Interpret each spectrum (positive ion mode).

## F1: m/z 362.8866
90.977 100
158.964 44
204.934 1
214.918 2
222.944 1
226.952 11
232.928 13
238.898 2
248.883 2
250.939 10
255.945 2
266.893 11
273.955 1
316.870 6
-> Likely inorganic or metal-containing ion. tR 0.2 min.

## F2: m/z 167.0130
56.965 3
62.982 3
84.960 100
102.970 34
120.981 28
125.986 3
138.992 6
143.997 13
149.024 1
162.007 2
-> Likely inorganic or metal-containing ion. tR 0.2 min.

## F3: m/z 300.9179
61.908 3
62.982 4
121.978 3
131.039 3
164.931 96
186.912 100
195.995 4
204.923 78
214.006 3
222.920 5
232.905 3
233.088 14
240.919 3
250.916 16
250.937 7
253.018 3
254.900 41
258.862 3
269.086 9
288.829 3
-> Likely inorganic or metal-containing ion. tR 0.3 min.

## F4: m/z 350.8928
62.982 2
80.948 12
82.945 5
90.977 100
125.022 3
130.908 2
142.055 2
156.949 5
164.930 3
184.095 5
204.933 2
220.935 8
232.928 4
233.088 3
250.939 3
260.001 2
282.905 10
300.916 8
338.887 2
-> Likely inorganic or metal-containing ion. tR 0.3 min.

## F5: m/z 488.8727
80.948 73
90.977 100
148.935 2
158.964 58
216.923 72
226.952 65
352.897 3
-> Likely inorganic or metal-containing ion. tR 0.3 min.

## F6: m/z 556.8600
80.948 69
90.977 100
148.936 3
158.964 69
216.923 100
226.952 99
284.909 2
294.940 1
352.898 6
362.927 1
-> Likely inorganic or metal-containing ion. tR 0.3 min.

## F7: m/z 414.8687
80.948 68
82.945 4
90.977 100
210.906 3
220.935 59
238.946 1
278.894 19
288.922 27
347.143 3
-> Likely inorganic or metal-containing ion. tR 0.3 min.

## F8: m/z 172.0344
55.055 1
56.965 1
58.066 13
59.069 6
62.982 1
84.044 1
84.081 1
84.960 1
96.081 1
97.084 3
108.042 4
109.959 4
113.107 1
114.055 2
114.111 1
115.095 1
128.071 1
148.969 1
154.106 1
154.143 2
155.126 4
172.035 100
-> Unassigned. tR 0.3 min.

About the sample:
Organism listed for the study: Bacteria
Acquired on: Q Exactive
Study design: Cheese-associated bacterial cultures were grown under different levels of iron limitation, with and without added iron, and extracted with methanol to look for siderophores. Cultures of two isolates and a CCA medium series are compared across dilution levels of the medium.
Preparation in this study: Methanol extraction of cultures; C18 reversed-phase UHPLC, Thermo Q Exactive, positive polarity data-dependent LC-MS/MS.
Strain: JB182
Treatment: iron added
Title: Cheese culture extracts 20190516
Tags: cheese, bacteria, siderophore
